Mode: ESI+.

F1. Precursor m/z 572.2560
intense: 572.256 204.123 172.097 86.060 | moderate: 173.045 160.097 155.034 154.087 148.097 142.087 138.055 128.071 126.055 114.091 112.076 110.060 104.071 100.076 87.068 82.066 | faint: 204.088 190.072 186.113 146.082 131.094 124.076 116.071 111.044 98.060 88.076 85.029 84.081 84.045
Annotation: Ranked ion formulas (unconfirmed): C23H42NO15+, score 0.82. Assuming C23H42NO15+: fragment formulas: 204.123 C9H18NO4+, 204.088 C8H14NO5+, 190.072 C7H12NO5+, 186.113 C9H16NO3+, 173.045 C7H9O5+, 172.097 C8H14NO3+, 160.097 C7H14NO3+, 155.034 C7H7O4+, 154.087 C8H12NO2+, 111.044 C6H7O2+, 85.029 C4H5O2+. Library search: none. RT 2.4 min.

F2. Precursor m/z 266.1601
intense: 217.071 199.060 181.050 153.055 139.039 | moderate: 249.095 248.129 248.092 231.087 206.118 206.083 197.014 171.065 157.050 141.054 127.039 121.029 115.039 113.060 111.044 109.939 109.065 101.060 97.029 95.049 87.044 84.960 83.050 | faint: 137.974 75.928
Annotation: Tentative composition C11H24NO6+. This ion alone may not settle the call. RT 2.5 min.

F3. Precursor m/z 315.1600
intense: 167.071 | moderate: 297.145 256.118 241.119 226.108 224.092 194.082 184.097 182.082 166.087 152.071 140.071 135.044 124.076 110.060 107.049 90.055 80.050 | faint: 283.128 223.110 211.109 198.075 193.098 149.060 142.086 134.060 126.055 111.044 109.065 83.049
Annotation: By mass alone: 167.071 C9H11O3+, 166.087 C9H12NO2+, 152.071 C8H10NO2+, 140.071 C7H10NO2+, 126.055 C6H8NO2+, 124.076 C7H10NO+, 111.044 C6H7O2+, 110.060 C6H8NO+, 109.065 C7H9O+, 107.049 C7H7O+, 90.055 C3H8NO2+, 80.050 C5H6N+. No confident formula. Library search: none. RT 2.5 min.

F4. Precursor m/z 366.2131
intense: 174.113 [C8H16NO3+ (loss of C8H16O5)] 88.076 [C4H10NO+] | moderate: 366.213 [C16H32NO8+ precursor] 334.186 [C15H28NO7+ (loss of CH4O)] 302.124 188.092 [C8H14NO4+ (loss of C8H18O4)] 170.082 [C8H12NO3+ (loss of C8H20O5)] 156.102 [C8H14NO2+] 146.082 [C6H12NO3+] 144.102 [C7H14NO2+] 142.086 [C7H12NO2+] 132.102 [C6H14NO2+] 128.071 [C6H10NO2+] 126.092 [C7H12NO+] 114.091 [C6H12NO+] 112.076 [C6H10NO+] 111.044 [C6H7O2+] 102.055 [C4H8NO2+] 101.060 [C5H9O2+] 98.060 [C5H8NO+] 85.065 [C5H9O+] 85.029 [C4H5O2+] 83.049 [C5H7O+] | faint: 334.151 232.156 138.055 [C7H8NO2+] 130.086 [C6H12NO2+] 126.055 [C6H8NO2+] 125.060 [C7H9O2+] 113.060 [C6H9O2+] 111.081 [C7H11O+] 110.060 [C6H8NO+] 100.076 [C5H10NO+] 86.060 [C4H8NO+] 84.045 [C4H6NO+]
Annotation: [M+H]+ of C16H31NO8; a weak lead is COC1C(C)OC(OC2C(C)OC(O)C(O)C2N(C)C)C(OC)C1O or something close to it. Class: Organooxygen compounds. RT 2.7 min.

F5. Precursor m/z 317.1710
intense: 255.121 | moderate: 285.146 257.149 [C12H21N2O4+ (loss of C2H4O2)] 169.049 [C8H9O4+ (loss of C6H16N2O2)] 163.112 [C11H15O+ (loss of C3H10N2O5)] 151.038 135.081 [C9H11O+ (loss of C5H14N2O5)] 124.075 [C7H10NO+ (loss of C7H15NO5)] 111.044 [C6H7O2+] 97.028 [C5H5O2+] 95.085 [C7H11+] 95.049 [C6H7O+] 85.028 [C4H5O2+] 83.049 [C5H7O+] 81.070 [C6H9+] | faint: 187.111 [C13H15O+ (loss of CH10N2O5)] 172.825 169.101 [C13H13+ (loss of CH12N2O6)] 161.096 [C11H13O+ (loss of C3H12N2O5)] 149.095 129.053 112.076 [C6H10NO+] 107.086 [C8H11+] 93.070 [C7H9+] 89.921
Annotation: The ion is C14H25N2O6+. Class: Carboxylic acids and derivatives. This scan alone may not settle the call. RT 3.2 min.

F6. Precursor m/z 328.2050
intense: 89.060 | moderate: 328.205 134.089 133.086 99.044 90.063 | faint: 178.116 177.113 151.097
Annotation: [M+H]+ of C14H30O8: heptaethylene glycol, OCCOCCOCCOCCOCCOCCOCCO. Class: Organooxygen compounds. What was isolated is the M+1 isotope of that ion. RT 3.2 min.

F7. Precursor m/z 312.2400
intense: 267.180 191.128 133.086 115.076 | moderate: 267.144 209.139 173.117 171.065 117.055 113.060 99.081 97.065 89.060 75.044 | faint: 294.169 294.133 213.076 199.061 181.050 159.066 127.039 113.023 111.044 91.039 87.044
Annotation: By mass alone: 111.044 C6H7O2+, 99.081 C6H11O+, 97.065 C6H9O+, 91.039 C3H7O3+, 89.060 C4H9O2+, 87.044 C4H7O2+, 75.044 C3H7O2+. No confident formula. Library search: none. RT 3.4 min.

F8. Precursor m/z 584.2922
intense: 584.295 [C25H46NO14+ precursor] 380.228 [C17H34NO8+] | moderate: 200.092 [C9H14NO4+] 173.045 [C7H9O5+] 155.034 [C7H7O4+] 131.034 [C5H7O4+] 127.039 [C6H7O3+] 113.024 [C5H5O3+] 111.044 [C6H7O2+] 99.044 [C5H7O2+] 85.029 [C4H5O2+] 83.049 [C5H7O+] | faint: 531.186 263.055 [C13H11O6+] 218.102 [C9H16NO5+] 182.082 [C9H12NO3+] 145.050 [C6H9O4+] 143.070 [C7H11O3+] 126.055 [C6H8NO2+] 125.060 [C7H9O2+] 97.065 [C6H9O+] 87.044 [C4H7O2+] 84.081 [C5H10N+]
Annotation: Tentative composition C25H46NO14+. RT 3.4 min.

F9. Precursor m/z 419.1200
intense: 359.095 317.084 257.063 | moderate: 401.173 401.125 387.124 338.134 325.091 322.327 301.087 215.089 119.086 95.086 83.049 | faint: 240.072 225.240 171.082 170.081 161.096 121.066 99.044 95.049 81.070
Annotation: By mass alone: 170.081 C8H12NO3+, 119.086 C9H11+, 99.044 C5H7O2+, 95.086 C7H11+, 83.049 C5H7O+, 81.070 C6H9+. No confident formula. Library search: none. RT 3.5 min.

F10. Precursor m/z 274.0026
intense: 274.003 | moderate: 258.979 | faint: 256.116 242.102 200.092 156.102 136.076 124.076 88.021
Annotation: No confident formula. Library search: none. RT 3.5 min.

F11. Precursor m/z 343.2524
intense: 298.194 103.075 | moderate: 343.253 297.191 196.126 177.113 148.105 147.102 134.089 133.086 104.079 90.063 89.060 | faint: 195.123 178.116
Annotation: Tentative composition C15H36NO7+. What was isolated is the M+1 isotope of that ion. RT 3.6 min.

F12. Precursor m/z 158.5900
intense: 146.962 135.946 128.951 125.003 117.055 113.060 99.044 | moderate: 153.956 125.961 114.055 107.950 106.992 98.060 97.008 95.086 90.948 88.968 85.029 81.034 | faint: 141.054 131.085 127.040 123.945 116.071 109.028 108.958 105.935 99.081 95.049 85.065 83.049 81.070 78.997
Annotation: No confident formula. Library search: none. RT 3.7 min.

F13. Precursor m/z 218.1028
intense: 158.081 [C7H12NO3+ (loss of C2H4O2)] | moderate: 186.077 [C8H12NO4+ (loss of CH4O)] 172.061 [C7H10NO4+ (loss of C2H6O)] 154.050 [C7H8NO3+ (loss of C2H8O2)] 138.055 [C7H8NO2+ (loss of C2H8O3)] 126.055 [C6H8NO2+ (loss of C3H8O3)] 112.048 111.044 [C6H7O2+ (loss of C3H9NO3)] 98.060 [C5H8NO+ (loss of C4H8O4)] | faint: 200.108 183.102 144.066 [C6H10NO3+ (loss of C3H6O2)] 130.058 84.044 [C4H6NO+ (loss of C5H10O4)]
Annotation: Likely formula C9H15NO5 ([M+H]+, ion C9H16NO5+). RT 3.8 min.

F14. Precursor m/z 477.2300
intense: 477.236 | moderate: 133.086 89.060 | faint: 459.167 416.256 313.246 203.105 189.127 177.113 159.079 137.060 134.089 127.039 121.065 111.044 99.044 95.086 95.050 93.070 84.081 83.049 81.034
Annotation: By mass alone: 127.039 C6H7O3+, 121.065 C8H9O+, 111.044 C6H7O2+, 99.044 C5H7O2+, 95.086 C7H11+, 95.050 C6H7O+, 93.070 C7H9+, 89.060 C4H9O2+, 84.081 C5H10N+, 83.049 C5H7O+, 81.034 C5H5O+. Commonly read as 89.060 (polyethylene glycol unit), though other structures fit. No confident formula. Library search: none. RT 3.8 min.

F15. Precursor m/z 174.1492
intense: 156.139 [C9H18NO+ (loss of H2O)] | moderate: 174.149 [C9H20NO2+ precursor] 114.091 [C6H12NO+ (loss of C3H8O)] | faint: 132.066 114.056 100.076 [C5H10NO+ (loss of C4H10O)]
Annotation: Likely formula C9H19NO2 ([M+H]+, ion C9H20NO2+). RT 3.9 min.

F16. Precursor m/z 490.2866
intense: 133.086 101.060 [C5H9O2+] 89.060 [C4H9O2+] | moderate: 341.218 [C15H33O8+ (loss of C5H11NO4)] 177.112 [C8H17O4+] 129.055 [C6H9O3+] 125.060 [C7H9O2+] 113.060 [C6H9O2+] 103.076 [C5H11O2+] 87.044 [C4H7O2+] | faint: 456.548 447.348 437.147 409.151 391.139 363.107 329.136 283.176 [C12H27O7+] 245.117 [C15H17O3+] 239.109 201.091 [C13H13O2+] 195.123 [C8H19O5+] 193.086 [C11H13O3+] 175.111 [C12H15O+] 163.076 [C10H11O2+] 159.080 [C11H11O+] 155.070 [C8H11O3+] 151.096 [C6H15O4+] 147.102 [C7H15O3+] 121.065 [C8H9O+] 109.065 [C7H9O+] 107.085 99.044 [C5H7O2+] 97.065 [C6H9O+] 95.049 [C6H7O+] 83.049 [C5H7O+]
Annotation: Tentative composition C20H44NO12+. This ion alone may not settle the call. RT 3.9 min.

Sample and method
Source given for the study: environmental samples
MS platform: Q Exactive
Study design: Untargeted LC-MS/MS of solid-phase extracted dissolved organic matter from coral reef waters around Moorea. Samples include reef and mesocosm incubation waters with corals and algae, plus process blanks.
Extract: solid-phase extraction (PPL)
Material: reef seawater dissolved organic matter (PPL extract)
Setting: coral reef, Moorea
Title: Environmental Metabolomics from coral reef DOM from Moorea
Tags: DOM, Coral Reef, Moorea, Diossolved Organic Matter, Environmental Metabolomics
